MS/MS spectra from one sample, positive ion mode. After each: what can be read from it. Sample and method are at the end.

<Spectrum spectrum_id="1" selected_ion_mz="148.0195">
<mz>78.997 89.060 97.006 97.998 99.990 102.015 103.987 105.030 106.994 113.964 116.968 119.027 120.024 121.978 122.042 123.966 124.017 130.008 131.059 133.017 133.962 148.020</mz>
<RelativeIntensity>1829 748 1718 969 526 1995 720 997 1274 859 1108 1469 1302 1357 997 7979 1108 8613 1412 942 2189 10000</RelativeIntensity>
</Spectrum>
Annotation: Reads as inorganic or metal-containing ion. This scan alone may not settle the call. Observed at 250 s.

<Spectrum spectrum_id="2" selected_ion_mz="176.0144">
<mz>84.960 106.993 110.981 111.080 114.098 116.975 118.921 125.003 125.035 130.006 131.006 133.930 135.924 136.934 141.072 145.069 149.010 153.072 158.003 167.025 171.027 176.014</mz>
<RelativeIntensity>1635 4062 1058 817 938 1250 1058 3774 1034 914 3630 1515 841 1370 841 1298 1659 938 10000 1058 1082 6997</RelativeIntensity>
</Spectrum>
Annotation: Unknown. Observed at 249 s.

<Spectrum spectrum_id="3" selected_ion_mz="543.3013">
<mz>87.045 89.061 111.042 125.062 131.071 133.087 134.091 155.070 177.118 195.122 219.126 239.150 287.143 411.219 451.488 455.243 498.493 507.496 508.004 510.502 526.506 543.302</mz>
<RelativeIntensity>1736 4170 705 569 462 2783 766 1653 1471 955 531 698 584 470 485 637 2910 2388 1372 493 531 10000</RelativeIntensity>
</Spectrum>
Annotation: Best ion formula, uncertain: C24H47O13+. Observed at 249 s.

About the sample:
Organism or sample type: Mus musculus
Instrument: maXis 4G
Preparation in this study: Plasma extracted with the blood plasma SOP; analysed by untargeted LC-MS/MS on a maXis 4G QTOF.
Group: germ-free mouse
Project: Nobel twin study blood plasma
Tags: blood, serum, twins, NAFLD, Cirrhosis
Accession: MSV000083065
